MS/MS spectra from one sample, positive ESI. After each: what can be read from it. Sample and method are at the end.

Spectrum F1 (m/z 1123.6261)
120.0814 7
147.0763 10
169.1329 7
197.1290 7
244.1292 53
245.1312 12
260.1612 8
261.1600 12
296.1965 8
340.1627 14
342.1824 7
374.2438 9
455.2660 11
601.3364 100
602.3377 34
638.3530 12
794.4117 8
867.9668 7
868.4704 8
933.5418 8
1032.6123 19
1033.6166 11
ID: Small ions: 147.0763 C5H11N2O3+. No formula scored well. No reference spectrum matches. Retention time: 4.8 min.

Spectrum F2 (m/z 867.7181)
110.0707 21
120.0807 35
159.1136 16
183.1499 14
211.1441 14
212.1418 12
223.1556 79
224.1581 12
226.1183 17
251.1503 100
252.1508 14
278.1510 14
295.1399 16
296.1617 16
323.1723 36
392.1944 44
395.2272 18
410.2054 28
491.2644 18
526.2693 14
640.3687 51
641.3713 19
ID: Small ions: 110.0707 C5H8N3+. Commonly read as 110.0707 (histidine immonium), though other structures fit. No formula scored well. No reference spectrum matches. Retention time: 4.5 min.

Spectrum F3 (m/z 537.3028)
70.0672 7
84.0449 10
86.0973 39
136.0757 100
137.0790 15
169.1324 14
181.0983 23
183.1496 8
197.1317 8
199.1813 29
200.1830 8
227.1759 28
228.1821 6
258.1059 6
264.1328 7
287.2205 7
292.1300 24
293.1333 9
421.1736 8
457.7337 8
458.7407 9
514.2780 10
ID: Small ions: 86.0973 C5H12N+, 84.0449 C4H6NO+. Commonly read as 86.0973 (leucine or isoleucine immonium), though other structures fit. No formula scored well. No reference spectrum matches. Retention time: 4.6 min.

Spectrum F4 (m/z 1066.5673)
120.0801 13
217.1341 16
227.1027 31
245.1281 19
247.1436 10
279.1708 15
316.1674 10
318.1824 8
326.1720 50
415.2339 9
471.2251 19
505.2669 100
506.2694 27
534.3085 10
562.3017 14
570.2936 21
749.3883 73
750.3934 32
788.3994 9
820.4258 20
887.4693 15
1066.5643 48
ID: Likely formula C56H75N9O12 ([M+H]+, ion C56H76N9O12+). Likely class: Carboxylic acids and derivatives. Estimated probability 0.73. Retention time: 4.8 min.
Structure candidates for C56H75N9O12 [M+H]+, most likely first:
COC(=O)C(Cc1ccccc1)NC(=O)C(NC(=O)C(CCC(=O)O)NC(=O)C1CCCN1C(=O)C(Cc1ccccc1)NC(=O)C1CCCN1C(=O)C(C)NC(=O)C(NC(=O)C(N)Cc1ccccc1)C(C)C)C(C)C (in silico) 0.15
none of these 0.85
Assigned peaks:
1066.5643 precursor
318.1824 C17H24N3O3+
279.1708 C15H23N2O3+
247.1436 C14H19N2O2+
245.1281 C14H17N2O2+
217.1341 C13H17N2O+

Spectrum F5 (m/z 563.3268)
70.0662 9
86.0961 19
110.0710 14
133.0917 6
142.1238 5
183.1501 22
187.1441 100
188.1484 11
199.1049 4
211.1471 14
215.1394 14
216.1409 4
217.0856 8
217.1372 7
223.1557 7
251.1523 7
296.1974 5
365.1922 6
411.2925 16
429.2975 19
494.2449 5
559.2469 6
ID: Small ions: 110.0710 C5H8N3+, 86.0961 C5H12N+. Commonly read as 86.0961 (leucine or isoleucine immonium), though other structures fit. No formula scored well. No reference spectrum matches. Retention time: 4.6 min.

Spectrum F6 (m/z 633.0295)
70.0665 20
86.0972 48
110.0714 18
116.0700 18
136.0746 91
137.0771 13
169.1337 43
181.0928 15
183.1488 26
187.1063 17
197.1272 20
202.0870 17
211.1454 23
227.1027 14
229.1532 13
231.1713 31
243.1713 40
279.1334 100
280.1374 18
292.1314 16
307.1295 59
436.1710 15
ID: Small ions: 116.0700 C5H10NO2+, 86.0972 C5H12N+. Commonly read as 86.0972 (leucine or isoleucine immonium), though other structures fit. No formula scored well. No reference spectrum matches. Retention time: 4.5 min.

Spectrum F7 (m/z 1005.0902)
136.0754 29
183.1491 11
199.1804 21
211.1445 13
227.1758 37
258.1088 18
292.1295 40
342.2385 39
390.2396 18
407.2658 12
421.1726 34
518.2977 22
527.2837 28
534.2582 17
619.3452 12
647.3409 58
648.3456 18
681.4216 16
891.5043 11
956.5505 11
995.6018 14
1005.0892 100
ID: No formula scored well. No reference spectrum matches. Retention time: 4.5 min.

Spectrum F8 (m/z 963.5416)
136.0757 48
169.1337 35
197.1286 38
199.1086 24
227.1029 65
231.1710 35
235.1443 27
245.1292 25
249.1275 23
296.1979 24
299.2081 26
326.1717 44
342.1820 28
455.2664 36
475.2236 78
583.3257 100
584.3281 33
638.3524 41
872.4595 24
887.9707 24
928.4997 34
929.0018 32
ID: Losses from the precursor: H2O + NH3 to 928.4997. No formula scored well. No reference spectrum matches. Retention time: 4.7 min.

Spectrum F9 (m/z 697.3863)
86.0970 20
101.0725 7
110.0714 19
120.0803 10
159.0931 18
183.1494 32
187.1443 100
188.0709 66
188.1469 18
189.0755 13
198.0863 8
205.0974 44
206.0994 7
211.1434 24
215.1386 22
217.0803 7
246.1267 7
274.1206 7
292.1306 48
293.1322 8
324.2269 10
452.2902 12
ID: Small ions: 86.0970 C5H12N+. Commonly read as 86.0970 (leucine or isoleucine immonium), though other structures fit. No formula scored well. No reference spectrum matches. Retention time: 4.7 min.

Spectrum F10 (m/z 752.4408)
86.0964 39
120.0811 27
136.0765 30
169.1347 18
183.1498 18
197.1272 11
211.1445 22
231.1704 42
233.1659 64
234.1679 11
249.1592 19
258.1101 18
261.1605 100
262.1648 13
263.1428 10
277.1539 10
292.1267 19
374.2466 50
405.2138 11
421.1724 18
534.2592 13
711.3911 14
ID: Small ions: 136.0765 C8H10NO+, 86.0964 C5H12N+. Commonly read as 136.0765 (tyrosine immonium), 86.0964 (leucine or isoleucine immonium), though other structures fit. No formula scored well. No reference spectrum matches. Retention time: 4.8 min.

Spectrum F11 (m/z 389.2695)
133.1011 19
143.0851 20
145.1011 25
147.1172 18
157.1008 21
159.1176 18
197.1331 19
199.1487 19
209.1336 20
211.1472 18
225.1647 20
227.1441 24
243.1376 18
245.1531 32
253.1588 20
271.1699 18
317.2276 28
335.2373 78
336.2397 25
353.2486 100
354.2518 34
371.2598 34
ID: [M+H-H2O]+ of C24H38O5; best candidate, uncertain: 7-Ketodeoxycholic acid, CC(CCC(=O)O)C1CCC2C3C(=O)CC4CC(O)CCC4(C)C3CC(O)C12C. Likely class: Steroids and steroid derivatives. Estimated probability 0.63. Retention time: 4.9 min.
Structure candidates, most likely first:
7-Ketodeoxycholic acid, CC(CCC(=O)O)C1CCC2C3C(=O)CC4CC(O)CCC4(C)C3CC(O)C12C as [M+H-H2O]+ 0.63
CC(CCC(=O)O)C1CCC2C3=CCC4CC(O)CCC4(C)C3=CC(O)C21C as [M+H]+ 0.04
none of these 0.33
Assigned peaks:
371.2598 C24H35O3+
353.2486 C24H33O2+
335.2373 C24H31O+
317.2276 C24H29+
271.1699 C18H23O2+
245.1531 C16H21O2+
243.1376 C16H19O2+
227.1441 C16H19O+
225.1647 C17H21+
211.1472 C16H19+
209.1336 C16H17+
199.1487 C15H19+
197.1331 C15H17+
159.1176 C12H15+
157.1008 C12H13+
147.1172 C11H15+
145.1011 C11H13+
143.0851 C11H11+
133.1011 C10H13+

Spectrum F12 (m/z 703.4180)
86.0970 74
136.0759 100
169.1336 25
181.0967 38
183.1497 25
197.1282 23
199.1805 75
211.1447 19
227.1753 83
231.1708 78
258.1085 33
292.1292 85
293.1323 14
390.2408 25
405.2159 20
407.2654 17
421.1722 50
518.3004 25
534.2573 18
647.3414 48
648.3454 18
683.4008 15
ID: Small ions: 136.0759 C8H10NO+, 86.0970 C5H12N+. Commonly read as 136.0759 (tyrosine immonium), 86.0970 (leucine or isoleucine immonium), though other structures fit. No formula scored well. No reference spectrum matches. Retention time: 4.6 min.

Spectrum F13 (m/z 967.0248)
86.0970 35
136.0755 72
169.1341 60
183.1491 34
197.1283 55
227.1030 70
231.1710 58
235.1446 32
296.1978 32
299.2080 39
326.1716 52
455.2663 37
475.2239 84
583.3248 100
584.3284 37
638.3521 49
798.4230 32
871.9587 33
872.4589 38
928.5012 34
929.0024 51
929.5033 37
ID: Small ions: 169.1341 C9H17N2O+, 86.0970 C5H12N+. Commonly read as 86.0970 (leucine or isoleucine immonium), though other structures fit. No formula scored well. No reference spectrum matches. Retention time: 4.7 min.

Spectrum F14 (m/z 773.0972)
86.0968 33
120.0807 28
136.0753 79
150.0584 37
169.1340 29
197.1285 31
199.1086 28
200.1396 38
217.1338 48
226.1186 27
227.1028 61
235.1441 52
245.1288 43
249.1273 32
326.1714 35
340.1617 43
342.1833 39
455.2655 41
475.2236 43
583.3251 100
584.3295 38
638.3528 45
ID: Small ions: 169.1340 C9H17N2O+, 86.0968 C5H12N+. Commonly read as 86.0968 (leucine or isoleucine immonium), though other structures fit. No formula scored well. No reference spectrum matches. Retention time: 4.7 min.

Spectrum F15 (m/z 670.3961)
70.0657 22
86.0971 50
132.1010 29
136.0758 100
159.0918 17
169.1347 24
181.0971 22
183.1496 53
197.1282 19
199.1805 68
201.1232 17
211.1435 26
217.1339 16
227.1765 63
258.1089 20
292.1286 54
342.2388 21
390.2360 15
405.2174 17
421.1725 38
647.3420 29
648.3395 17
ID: Small ions: 159.0918 C10H11N2+, 86.0971 C5H12N+, 70.0657 C4H8N+. Commonly read as 159.0918 (tryptophan immonium), 86.0971 (leucine or isoleucine immonium), 70.0657 (proline immonium), though other structures fit. No formula scored well. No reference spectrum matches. Retention time: 4.5 min.

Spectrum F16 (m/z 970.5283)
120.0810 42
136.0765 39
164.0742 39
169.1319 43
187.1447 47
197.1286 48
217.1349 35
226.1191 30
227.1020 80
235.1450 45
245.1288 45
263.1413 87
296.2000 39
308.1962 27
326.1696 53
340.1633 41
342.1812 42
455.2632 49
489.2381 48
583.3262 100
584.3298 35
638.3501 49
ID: Small ions: 136.0765 C8H10NO+. Commonly read as 136.0765 (tyrosine immonium), though other structures fit. No formula scored well. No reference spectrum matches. Retention time: 4.8 min.

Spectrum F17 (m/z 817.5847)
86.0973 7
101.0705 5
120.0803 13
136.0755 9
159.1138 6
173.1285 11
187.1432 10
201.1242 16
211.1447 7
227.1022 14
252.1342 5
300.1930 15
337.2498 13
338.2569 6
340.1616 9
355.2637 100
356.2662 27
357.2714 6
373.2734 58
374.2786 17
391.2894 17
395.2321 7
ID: Small ions: 101.0705 C4H9N2O+, 86.0973 C5H12N+. No formula scored well. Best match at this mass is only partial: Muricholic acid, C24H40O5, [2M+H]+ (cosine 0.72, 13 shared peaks). Retention time: 5.0 min.

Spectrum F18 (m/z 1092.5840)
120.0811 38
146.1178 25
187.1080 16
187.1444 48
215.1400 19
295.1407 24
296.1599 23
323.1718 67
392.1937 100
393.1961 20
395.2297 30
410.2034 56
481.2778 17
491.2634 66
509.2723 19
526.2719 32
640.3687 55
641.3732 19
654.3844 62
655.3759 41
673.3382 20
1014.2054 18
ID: Small ions: 146.1178 C7H16NO2+. No formula scored well. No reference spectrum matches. Retention time: 5.0 min.

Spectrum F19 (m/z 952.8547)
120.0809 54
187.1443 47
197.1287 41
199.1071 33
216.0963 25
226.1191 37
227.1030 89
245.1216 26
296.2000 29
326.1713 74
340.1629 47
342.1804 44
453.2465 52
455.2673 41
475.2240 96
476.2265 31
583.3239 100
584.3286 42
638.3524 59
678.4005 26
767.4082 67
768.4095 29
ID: No formula scored well. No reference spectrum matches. Retention time: 4.6 min.

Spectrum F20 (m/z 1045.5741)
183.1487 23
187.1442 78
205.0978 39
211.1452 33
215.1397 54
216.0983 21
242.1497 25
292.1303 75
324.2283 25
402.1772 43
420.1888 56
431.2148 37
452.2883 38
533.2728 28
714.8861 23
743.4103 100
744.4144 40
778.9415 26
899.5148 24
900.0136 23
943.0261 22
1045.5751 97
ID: Losses from the precursor: C6H10O4 to 899.5148. No formula scored well. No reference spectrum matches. Retention time: 4.7 min.

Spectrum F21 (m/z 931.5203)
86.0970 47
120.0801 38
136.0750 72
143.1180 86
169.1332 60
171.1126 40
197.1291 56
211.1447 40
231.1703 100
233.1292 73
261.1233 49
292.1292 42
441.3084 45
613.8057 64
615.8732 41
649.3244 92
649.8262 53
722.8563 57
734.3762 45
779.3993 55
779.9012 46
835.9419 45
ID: Small ions: 86.0970 C5H12N+. Commonly read as 86.0970 (leucine or isoleucine immonium), though other structures fit. No formula scored well. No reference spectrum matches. Retention time: 4.8 min.

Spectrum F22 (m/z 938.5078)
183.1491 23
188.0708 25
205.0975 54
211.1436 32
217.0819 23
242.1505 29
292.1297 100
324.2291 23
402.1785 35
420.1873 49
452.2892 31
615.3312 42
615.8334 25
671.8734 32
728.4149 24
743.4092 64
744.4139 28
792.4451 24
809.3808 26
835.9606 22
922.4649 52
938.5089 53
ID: Losses from the precursor: C6H10O4 to 792.4451. No formula scored well. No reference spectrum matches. Retention time: 4.6 min.

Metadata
Organism or sample type: Mus musculus
Mass spectrometer: impact
Preparation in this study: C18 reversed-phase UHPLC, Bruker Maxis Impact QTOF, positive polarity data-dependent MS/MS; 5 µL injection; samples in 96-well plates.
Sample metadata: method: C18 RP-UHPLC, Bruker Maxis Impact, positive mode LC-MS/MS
Tags: GNPS, Metabolomics, mus musculus
Accession: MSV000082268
